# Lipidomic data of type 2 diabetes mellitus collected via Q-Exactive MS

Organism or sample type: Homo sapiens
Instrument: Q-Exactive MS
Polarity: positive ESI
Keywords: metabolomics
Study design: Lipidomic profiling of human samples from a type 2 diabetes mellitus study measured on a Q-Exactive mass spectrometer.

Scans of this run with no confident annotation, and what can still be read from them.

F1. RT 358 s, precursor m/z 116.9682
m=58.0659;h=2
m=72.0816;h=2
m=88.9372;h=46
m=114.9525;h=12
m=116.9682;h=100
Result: Reads as inorganic or metal-containing ion.

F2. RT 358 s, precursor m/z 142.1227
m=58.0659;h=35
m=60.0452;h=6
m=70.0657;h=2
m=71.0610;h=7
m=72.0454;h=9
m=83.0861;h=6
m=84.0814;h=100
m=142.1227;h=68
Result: Likely formula C8H15NO ([M+H]+, ion C8H16NO+).
Peaks: m/z 58.0659 C3H8N+; m/z 60.0452 C2H6NO+; m/z 72.0454 C3H6NO+; m/z 83.0861 C6H11+; m/z 84.0814 C5H10N+; m/z 142.1227 precursor

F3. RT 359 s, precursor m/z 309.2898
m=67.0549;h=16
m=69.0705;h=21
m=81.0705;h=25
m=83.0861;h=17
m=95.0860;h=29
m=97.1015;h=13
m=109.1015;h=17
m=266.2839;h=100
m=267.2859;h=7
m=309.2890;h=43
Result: Tentatively [(9Z,12Z)-octadeca-9,12-dienyl]urea, CCCCCC=CCC=CCCCCCCCCNC(N)=O or a related isomer (C19H36N2O, [M+H]+).
Peaks: m/z 67.0549 C5H7+; m/z 69.0705 C5H9+; m/z 81.0705 C6H9+; m/z 83.0861 C6H11+; m/z 95.0860 C7H11+; m/z 97.1015 C7H13+; m/z 109.1015 C8H13+; m/z 266.2839 C18H36N+; m/z 309.2890 precursor
Ranked candidates for C19H36N2O [M+H]+: [(9Z,12Z)-octadeca-9,12-dienyl]urea, CCCCCC=CCC=CCCCCCCCCNC(N)=O 0.60; not listed 0.40

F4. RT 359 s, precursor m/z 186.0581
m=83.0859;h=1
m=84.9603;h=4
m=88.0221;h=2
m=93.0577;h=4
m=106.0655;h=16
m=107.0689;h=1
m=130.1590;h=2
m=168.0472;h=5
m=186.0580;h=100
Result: Best ion formula, uncertain: C8H12NO2S+.
Peaks: m/z 88.0221 C3H6NS+; m/z 93.0577 C6H7N+•; m/z 106.0655 C7H8N+; m/z 168.0472 C8H10NOS+; m/z 186.0580 precursor

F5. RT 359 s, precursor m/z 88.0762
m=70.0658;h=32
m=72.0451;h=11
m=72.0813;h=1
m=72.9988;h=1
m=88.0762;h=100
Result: Likely formula C4H9NO ([M+H]+, ion C4H10NO+).
Peaks: m/z 70.0658 C4H8N+; m/z 72.0451 C3H6NO+; m/z 88.0762 precursor

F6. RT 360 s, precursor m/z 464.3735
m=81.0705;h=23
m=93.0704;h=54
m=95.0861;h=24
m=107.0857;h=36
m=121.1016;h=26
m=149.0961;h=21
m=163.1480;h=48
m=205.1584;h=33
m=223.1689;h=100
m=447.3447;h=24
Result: Best ion formula, uncertain: C28H50NO4+.
Peaks: m/z 81.0705 C6H9+; m/z 93.0704 C7H9+; m/z 95.0861 C7H11+; m/z 107.0857 C8H11+; m/z 121.1016 C9H13+; m/z 149.0961 C10H13O+; m/z 163.1480 C12H19+; m/z 205.1584 C14H21O+; m/z 223.1689 C14H23O2+

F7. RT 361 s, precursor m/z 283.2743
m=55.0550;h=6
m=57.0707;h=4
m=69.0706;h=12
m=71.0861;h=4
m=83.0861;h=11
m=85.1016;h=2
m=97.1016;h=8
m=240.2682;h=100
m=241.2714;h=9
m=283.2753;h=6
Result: Likely formula C17H34N2O ([M+H]+, ion C17H35N2O+).

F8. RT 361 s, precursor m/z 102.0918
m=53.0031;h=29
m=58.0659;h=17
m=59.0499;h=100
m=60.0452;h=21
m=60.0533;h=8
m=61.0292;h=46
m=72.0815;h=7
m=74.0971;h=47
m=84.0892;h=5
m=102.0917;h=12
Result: Best ion formula, uncertain: C5H12NO+.
Peaks: m/z 58.0659 C3H8N+; m/z 59.0499 C3H7O+; m/z 60.0452 C2H6NO+; m/z 72.0815 C4H10N+; m/z 74.0971 C4H12N+; m/z 102.0917 precursor

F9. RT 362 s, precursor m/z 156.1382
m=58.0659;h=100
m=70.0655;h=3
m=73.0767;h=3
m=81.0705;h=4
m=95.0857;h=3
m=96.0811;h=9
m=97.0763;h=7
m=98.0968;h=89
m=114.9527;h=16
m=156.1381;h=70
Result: Tentatively Triacetonamine, CC1(C)CC(=O)CC(C)(C)N1 (C9H17NO, [M+H]+).
Peaks: m/z 58.0659 C3H8N+; m/z 81.0705 C6H9+; m/z 96.0811 C6H10N+; m/z 98.0968 C6H12N+; m/z 156.1381 precursor
Ranked candidates for C9H17NO [M+H]+: Triacetonamine, CC1(C)CC(=O)CC(C)(C)N1 0.66; not listed 0.34

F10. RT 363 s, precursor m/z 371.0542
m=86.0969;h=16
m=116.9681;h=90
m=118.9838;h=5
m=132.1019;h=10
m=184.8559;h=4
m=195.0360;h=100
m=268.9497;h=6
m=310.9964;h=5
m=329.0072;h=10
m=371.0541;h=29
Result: Reads as metal adduct ion.

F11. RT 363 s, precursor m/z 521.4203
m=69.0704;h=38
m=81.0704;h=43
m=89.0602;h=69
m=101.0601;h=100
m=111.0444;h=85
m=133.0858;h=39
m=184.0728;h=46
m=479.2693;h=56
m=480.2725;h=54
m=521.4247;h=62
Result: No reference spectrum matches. Formula: undetermined. Small ions: 133.0858 C6H13O3+, 111.0444 C6H7O2+, 101.0601 C5H9O2+, 89.0602 C4H9O2+, 81.0704 C6H9+, 69.0704 C5H9+.

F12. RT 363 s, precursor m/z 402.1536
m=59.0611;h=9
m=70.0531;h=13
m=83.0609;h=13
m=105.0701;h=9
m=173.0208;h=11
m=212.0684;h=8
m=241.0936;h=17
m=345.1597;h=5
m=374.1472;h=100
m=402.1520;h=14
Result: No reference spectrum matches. Formula: undetermined. Small ions: 105.0701 C8H9+, 83.0609 C4H7N2+.

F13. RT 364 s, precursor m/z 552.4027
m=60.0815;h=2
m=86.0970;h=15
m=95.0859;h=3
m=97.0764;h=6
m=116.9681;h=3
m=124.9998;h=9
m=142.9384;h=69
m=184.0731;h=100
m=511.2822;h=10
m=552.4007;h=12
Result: Likely the lipid PC O-20:0 (C28H58NO7P, [M+H]+).
Peaks: m/z 86.0970 C5H12N+; m/z 124.9998 C2H6O4P+; m/z 184.0731 C5H15NO4P+; m/z 552.4007 precursor

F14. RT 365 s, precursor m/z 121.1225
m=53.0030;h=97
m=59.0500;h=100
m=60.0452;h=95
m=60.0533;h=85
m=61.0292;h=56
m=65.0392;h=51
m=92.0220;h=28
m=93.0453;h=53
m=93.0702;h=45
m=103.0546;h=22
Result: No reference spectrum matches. Formula: undetermined.

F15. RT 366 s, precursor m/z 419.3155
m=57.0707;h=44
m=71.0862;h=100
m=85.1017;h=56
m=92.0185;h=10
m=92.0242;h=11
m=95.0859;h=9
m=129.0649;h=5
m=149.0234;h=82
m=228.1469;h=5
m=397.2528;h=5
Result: Likely formula C26H42O4 ([M+H]+, ion C26H43O4+).
Peaks: m/z 57.0707 C4H9+; m/z 71.0862 C5H11+; m/z 85.1017 C6H13+; m/z 95.0859 C7H11+; m/z 149.0234 C8H5O3+
Ranked candidates for C26H42O4 [M+H]+: Diisononyl phthalate, CC(C)CCCCCCOC(=O)c1ccccc1C(=O)OCCCCCCC(C)C 0.30; Bis(3,5,5-trimethylhexyl) phthalate, CC(CCOC(=O)c1ccccc1C(=O)OCCC(C)CC(C)(C)C)CC(C)(C)C 0.05; bis(2,4-dimethylheptyl) benzene-1,2-dicarboxylate, CCCC(C)CC(C)COC(=O)c1ccccc1C(=O)OCC(C)CC(C)CCC 0.03; not listed 0.62

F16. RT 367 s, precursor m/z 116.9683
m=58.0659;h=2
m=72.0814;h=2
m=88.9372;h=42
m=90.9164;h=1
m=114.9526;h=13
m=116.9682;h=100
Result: Reads as inorganic or metal-containing ion.

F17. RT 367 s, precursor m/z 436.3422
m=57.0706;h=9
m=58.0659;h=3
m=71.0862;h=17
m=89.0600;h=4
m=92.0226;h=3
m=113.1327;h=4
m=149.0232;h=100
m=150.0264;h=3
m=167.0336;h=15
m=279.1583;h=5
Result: Likely formula C26H42O4 ([M+NH4]+, ion C26H46NO4+). Likely class: Benzene and substituted derivatives.
Peaks: m/z 57.0706 C4H9+; m/z 71.0862 C5H11+; m/z 113.1327 C8H17+; m/z 149.0232 C8H5O3+; m/z 167.0336 C8H7O4+
Ranked candidates for C26H42O4 [M+NH4]+: Dinonyl phthalate, CCCCCCCCCOC(=O)c1ccccc1C(=O)OCCCCCCCCC 0.11; Octyl decyl phthalate, CCCCCCCCCCOC(=O)c1ccccc1C(=O)OCCCCCCCC 0.05; 1-O-heptyl 2-O-undecyl benzene-1,2-dicarboxylate, CCCCCCCCCCCOC(=O)c1ccccc1C(=O)OCCCCCCC 0.04; bis(2-ethylheptyl) benzene-1,2-dicarboxylate, CCCCCC(CC)COC(=O)c1ccccc1C(=O)OCC(CC)CCCCC 0.03; not listed 0.77

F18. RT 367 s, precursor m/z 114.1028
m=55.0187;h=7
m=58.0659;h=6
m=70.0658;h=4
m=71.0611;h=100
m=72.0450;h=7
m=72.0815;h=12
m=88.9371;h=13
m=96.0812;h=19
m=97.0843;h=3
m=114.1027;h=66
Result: Likely formula C5H11N3 ([M+H]+, ion C5H12N3+).
Peaks: m/z 58.0659 C3H8N+; m/z 70.0658 C4H8N+; m/z 71.0611 C3H7N2+; m/z 72.0815 C4H10N+; m/z 114.1027 precursor

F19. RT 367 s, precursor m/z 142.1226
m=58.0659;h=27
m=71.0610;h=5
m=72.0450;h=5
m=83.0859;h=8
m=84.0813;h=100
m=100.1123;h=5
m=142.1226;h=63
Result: Likely formula C8H15NO ([M+H]+, ion C8H16NO+).
Peaks: m/z 58.0659 C3H8N+; m/z 72.0450 C3H6NO+; m/z 83.0859 C6H11+; m/z 84.0813 C5H10N+; m/z 100.1123 C6H14N+; m/z 142.1226 precursor

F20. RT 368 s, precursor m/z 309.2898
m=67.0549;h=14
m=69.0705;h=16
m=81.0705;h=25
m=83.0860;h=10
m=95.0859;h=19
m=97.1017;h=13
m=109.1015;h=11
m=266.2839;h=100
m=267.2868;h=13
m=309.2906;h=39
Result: Tentatively [(9Z,12Z)-octadeca-9,12-dienyl]urea, CCCCCC=CCC=CCCCCCCCCNC(N)=O or a related isomer (C19H36N2O, [M+H]+). Likely class: Carboximidic acids and derivatives.
Peaks: m/z 67.0549 C5H7+; m/z 69.0705 C5H9+; m/z 81.0705 C6H9+; m/z 83.0860 C6H11+; m/z 95.0859 C7H11+; m/z 97.1017 C7H13+; m/z 109.1015 C8H13+; m/z 266.2839 C18H36N+; m/z 309.2906 precursor
Ranked candidates for C19H36N2O [M+H]+: [(9Z,12Z)-octadeca-9,12-dienyl]urea, CCCCCC=CCC=CCCCCCCCCNC(N)=O 0.60; not listed 0.40

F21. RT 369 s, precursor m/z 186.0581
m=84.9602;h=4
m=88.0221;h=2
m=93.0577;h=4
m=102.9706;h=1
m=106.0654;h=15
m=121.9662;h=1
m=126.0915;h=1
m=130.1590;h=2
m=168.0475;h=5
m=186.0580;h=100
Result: Best ion formula, uncertain: C8H12NO2S+.
Peaks: m/z 88.0221 C3H6NS+; m/z 93.0577 C6H7N+•; m/z 106.0654 C7H8N+; m/z 126.0915 C7H12NO+; m/z 168.0475 C8H10NOS+; m/z 186.0580 precursor

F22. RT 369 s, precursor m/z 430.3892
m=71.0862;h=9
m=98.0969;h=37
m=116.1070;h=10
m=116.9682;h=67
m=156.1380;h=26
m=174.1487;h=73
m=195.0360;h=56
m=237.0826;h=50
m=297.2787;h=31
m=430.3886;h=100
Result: Likely formula C25H51NO4 ([M+H]+, ion C25H52NO4+).
Peaks: m/z 71.0862 C5H11+; m/z 98.0969 C6H12N+; m/z 116.1070 C6H14NO+; m/z 156.1380 C9H18NO+; m/z 174.1487 C9H20NO2+; m/z 297.2787 C19H37O2+; m/z 430.3886 precursor
Ranked candidates for C25H51NO4 [M+H]+: CCCCCCCCCCCCCCCC(=O)OC(C)CN(CC(C)O)CC(C)O (in silico) 0.17; not listed 0.83

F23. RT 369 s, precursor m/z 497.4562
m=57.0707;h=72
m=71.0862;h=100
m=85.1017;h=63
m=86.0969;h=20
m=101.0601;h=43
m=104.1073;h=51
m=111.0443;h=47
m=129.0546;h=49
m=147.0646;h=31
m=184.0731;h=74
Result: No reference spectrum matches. Formula: undetermined. Small ions: 129.0546 C6H9O3+, 111.0443 C6H7O2+, 104.1073 C5H14NO+, 101.0601 C5H9O2+, 86.0969 C5H12N+, 85.1017 C6H13+, 71.0862 C5H11+.

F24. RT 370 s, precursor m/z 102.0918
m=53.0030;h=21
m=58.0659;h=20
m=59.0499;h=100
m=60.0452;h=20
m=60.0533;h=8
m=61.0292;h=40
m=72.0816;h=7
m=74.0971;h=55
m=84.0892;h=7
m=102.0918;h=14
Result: Best ion formula, uncertain: C5H12NO+.
Peaks: m/z 58.0659 C3H8N+; m/z 59.0499 C3H7O+; m/z 60.0452 C2H6NO+; m/z 72.0816 C4H10N+; m/z 74.0971 C4H12N+; m/z 102.0918 precursor

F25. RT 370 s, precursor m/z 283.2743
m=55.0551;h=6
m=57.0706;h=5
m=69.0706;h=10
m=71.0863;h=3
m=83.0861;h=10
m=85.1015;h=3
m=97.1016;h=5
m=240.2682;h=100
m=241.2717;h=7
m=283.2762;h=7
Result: Likely formula C17H34N2O ([M+H]+, ion C17H35N2O+).
Peaks: m/z 55.0551 C4H7+; m/z 57.0706 C4H9+; m/z 69.0706 C5H9+; m/z 83.0861 C6H11+; m/z 97.1016 C7H13+; m/z 240.2682 C16H34N+; m/z 283.2762 precursor
Ranked candidates for C17H34N2O [M+H]+: [(Z)-hexadec-7-enyl]urea, CCCCCCCCC=CCCCCCCNC(N)=O 0.44; not listed 0.56

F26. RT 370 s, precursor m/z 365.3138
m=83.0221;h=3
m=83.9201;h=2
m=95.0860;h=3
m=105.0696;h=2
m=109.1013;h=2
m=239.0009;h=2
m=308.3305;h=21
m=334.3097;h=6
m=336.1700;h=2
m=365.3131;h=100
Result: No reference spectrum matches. Formula: undetermined. Small ions: 109.1013 C8H13+, 95.0860 C7H11+.

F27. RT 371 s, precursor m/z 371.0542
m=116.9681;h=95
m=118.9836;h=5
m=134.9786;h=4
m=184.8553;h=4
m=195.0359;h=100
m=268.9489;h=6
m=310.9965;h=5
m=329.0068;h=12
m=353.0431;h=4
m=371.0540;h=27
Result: Reads as metal adduct ion.

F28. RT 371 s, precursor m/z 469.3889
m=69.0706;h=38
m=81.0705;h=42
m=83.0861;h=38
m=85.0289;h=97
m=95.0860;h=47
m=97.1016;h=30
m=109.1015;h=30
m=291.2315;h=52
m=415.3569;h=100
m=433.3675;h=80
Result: Best ion formula, uncertain: C28H53O5+. A better scan would help confirm this.
Peaks: m/z 69.0706 C5H9+; m/z 81.0705 C6H9+; m/z 83.0861 C6H11+; m/z 85.0289 C4H5O2+; m/z 95.0860 C7H11+; m/z 97.1016 C7H13+; m/z 109.1015 C8H13+; m/z 415.3569 C28H47O2+; m/z 433.3675 C28H49O3+

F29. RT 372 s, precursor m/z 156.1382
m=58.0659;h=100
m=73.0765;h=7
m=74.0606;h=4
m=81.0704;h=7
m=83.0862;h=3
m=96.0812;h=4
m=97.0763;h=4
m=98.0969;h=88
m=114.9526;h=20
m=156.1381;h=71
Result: Tentatively Triacetonamine, CC1(C)CC(=O)CC(C)(C)N1 (C9H17NO, [M+H]+).
Peaks: m/z 58.0659 C3H8N+; m/z 81.0704 C6H9+; m/z 98.0969 C6H12N+; m/z 156.1381 precursor
Ranked candidates for C9H17NO [M+H]+: Triacetonamine, CC1(C)CC(=O)CC(C)(C)N1 0.66; not listed 0.34

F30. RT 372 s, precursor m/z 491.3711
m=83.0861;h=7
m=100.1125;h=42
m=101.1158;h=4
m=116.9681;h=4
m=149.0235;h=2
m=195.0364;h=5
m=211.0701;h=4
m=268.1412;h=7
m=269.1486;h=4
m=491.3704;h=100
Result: Best ion formula, uncertain: C28H52NaO5+. Another ion of the same compound would help confirm this.

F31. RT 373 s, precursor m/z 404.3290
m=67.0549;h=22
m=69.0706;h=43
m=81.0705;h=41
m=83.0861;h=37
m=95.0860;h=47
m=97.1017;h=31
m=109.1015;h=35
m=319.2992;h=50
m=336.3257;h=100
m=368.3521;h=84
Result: Best ion formula, uncertain: C23H47ClNO2+.
Peaks: m/z 67.0549 C5H7+; m/z 69.0706 C5H9+; m/z 81.0705 C6H9+; m/z 83.0861 C6H11+; m/z 95.0860 C7H11+; m/z 97.1017 C7H13+; m/z 109.1015 C8H13+; m/z 368.3521 C23H46NO2+

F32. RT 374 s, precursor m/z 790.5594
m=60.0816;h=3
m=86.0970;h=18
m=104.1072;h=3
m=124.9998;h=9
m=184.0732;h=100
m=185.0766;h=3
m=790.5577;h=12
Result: Tentatively the lipid PC 34:2;O2 (C42H80NO10P, [M+H]+).
Peaks: m/z 86.0970 C5H12N+; m/z 124.9998 C2H6O4P+; m/z 184.0732 C5H15NO4P+; m/z 790.5577 precursor

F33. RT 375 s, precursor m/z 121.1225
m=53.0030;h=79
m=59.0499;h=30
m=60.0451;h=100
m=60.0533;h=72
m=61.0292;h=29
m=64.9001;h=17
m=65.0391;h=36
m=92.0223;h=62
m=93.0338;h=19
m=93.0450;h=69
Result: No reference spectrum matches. Formula: undetermined.

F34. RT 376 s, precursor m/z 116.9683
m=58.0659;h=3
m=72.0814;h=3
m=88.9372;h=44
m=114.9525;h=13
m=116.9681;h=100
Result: Reads as inorganic or metal-containing ion.
